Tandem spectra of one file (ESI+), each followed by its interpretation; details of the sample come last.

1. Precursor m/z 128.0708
55.055(14)[C4H7+] 68.952(5) 68.982(12) 82.014(8) 82.065(100)[C5H8N+] 86.993(22) 100.025(22) 105.004(17) 110.009(4) 118.035(6) 128.071(47)[C6H10NO2+ precursor]
Identity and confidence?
Ion C6H10NO2+, likely [M+H]+ of C6H9NO2; structure open. Elutes at 2.2 min.
Candidates for C6H9NO2 [M+H]+, with the chance of each: 0.15 2,3,4,5-tetrahydropyridine-2-carboxylic acid, O=C(O)C1CCCC=N1; 0.85 something else

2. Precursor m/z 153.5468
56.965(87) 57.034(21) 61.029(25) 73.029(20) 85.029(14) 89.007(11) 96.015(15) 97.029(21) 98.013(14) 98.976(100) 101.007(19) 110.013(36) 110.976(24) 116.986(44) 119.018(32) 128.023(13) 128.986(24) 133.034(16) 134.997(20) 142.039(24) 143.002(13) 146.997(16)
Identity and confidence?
Not annotated. Elutes at 3.1 min.

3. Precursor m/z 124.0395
60.987(1) 78.034(1)[C5H4N+] 78.997(1) 80.050(11)[C5H6N+] 96.045(7)[C5H6NO+] 97.008(1) 106.005(1) 122.020(4) 124.040(100)[C6H6NO2+ precursor]
Best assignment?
Likely nicotinic acid, O=C(O)c1cccnc1 (C6H5NO2, [M+H]+). Class: Pyridines and derivatives. Elutes at 2.2 min.
Candidates for C6H5NO2 [M+H]+, with the chance of each: 0.87 nicotinic acid, O=C(O)c1cccnc1; 0.13 something else

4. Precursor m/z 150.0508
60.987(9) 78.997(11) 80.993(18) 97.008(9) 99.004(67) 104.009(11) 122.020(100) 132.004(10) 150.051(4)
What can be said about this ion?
Neutral losses: C2H4 to 122.020, C2H6O to 104.009. Elutes at 2.5 min.

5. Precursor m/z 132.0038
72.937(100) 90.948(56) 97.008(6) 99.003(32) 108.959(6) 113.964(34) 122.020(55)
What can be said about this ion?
Likely inorganic or metal-containing ion. Elutes at 2.4 min.

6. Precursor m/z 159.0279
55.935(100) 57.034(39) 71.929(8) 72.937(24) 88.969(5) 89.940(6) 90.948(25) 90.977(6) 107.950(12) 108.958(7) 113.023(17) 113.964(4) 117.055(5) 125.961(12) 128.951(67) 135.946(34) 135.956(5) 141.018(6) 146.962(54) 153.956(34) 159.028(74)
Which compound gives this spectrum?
Likely inorganic or metal-containing ion. Elutes at 2.5 min.

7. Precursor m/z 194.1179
58.066(18)[C3H8N+] 107.049(21)[C7H7O+] 135.044(58)[C8H7O2+] 194.118(100)[C11H16NO2+ precursor]
Best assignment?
[M]+ of C11H16NO2; a weak lead is (4-carboxyphenyl)methyl-trimethylazanium, C[N+](C)(C)Cc1ccc(C(=O)O)cc1 or something close to it. Elutes at 3.6 min.
Candidates for C11H16NO2 [M]+, with the chance of each: 0.35 (4-carboxyphenyl)methyl-trimethylazanium, C[N+](C)(C)Cc1ccc(C(=O)O)cc1; 0.06 (3-carboxyphenyl)methyl-trimethylazanium, C[N+](C)(C)Cc1cccc(C(=O)O)c1; 0.59 something else

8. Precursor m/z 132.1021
69.070(16)[C5H9+] 72.937(13) 86.097(100)[C5H12N+] 90.948(8) 99.003(5) 113.964(5) 122.020(5)
Best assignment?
[M+H]+ of C6H13NO2; a weak lead is Isoleucine, CCC(C)C(N)C(=O)O or something close to it. Class: Carboxylic acids and derivatives. Elutes at 3.0 min.
Candidates for C6H13NO2 [M+H]+, with the chance of each: 0.61 Isoleucine, CCC(C)C(N)C(=O)O; 0.06 Leucine, CC(C)CC(N)C(=O)O; 0.33 something else

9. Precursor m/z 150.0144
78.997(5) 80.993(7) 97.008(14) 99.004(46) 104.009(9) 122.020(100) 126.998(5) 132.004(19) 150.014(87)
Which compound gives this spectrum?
Neutral losses: H2O to 132.004, CO to 122.020. Elutes at 3.8 min.

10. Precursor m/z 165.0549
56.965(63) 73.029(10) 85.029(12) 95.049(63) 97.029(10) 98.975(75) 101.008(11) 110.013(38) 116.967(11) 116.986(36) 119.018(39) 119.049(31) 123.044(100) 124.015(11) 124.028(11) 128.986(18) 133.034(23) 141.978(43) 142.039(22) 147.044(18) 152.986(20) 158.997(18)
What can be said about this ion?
The ion is C9H9O3+. Much of the strong signal is not assigned to this ion. Elutes at 3.0 min.

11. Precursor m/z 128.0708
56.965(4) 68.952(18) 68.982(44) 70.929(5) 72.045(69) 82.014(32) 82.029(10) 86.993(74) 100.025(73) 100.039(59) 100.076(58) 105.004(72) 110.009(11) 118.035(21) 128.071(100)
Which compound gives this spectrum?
The ion is C6H10NO2+. Much of the strong signal is not assigned to this ion. Elutes at 2.8 min.

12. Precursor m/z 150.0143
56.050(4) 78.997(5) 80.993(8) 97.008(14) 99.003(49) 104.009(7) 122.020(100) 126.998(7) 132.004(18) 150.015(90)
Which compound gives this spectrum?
Neutral losses: H2O to 132.004, CO to 122.020. Elutes at 2.3 min.

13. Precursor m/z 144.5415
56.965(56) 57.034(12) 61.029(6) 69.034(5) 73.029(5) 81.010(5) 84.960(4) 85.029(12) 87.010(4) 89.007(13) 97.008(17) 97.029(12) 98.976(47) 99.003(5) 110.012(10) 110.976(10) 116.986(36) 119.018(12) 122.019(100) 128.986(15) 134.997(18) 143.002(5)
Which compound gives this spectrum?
Unknown. Elutes at 3.1 min.

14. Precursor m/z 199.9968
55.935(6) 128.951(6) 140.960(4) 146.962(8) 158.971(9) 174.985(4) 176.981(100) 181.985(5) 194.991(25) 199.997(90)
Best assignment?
Likely inorganic or metal-containing ion. Elutes at 3.7 min.

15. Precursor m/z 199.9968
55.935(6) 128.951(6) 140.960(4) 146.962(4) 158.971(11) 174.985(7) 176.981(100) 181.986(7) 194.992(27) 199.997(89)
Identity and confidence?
Likely inorganic or metal-containing ion. Elutes at 2.3 min.

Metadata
Organisms in the study include: Eurotium cristatum, Cladosporium tenuissimum, Penicillium sp., Penicillium oxalicum
This injection: treatment: EGCG bioconversion by fungus; medium: tea-based medium; method: Q Exactive
Dataset: 15 fungal isolates bioconversion EGCG
